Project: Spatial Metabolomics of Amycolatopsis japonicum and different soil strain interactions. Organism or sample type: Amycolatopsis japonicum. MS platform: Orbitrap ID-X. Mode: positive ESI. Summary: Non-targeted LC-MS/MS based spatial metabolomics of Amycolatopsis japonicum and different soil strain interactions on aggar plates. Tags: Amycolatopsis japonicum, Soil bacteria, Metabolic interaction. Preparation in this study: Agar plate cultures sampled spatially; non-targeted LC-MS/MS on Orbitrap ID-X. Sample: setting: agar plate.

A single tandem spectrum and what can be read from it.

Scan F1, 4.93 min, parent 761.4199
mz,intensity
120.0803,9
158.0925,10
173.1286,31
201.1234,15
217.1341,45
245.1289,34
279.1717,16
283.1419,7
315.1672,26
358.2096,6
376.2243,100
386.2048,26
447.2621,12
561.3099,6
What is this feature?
Ion formula probably C36H57N8O10+. Confidence 0.58.
Annotated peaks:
- 120.0803 C8H10N+
- 158.0925 C6H12N3O2+
- 173.1286 C8H17N2O2+
- 201.1234 C9H17N2O3+
- 217.1341 C13H17N2O+
- 245.1289 C14H17N2O2+
- 279.1717 C18H21N3+•
- 315.1672 C14H19N8O+
- 376.2243 C21H26N7+
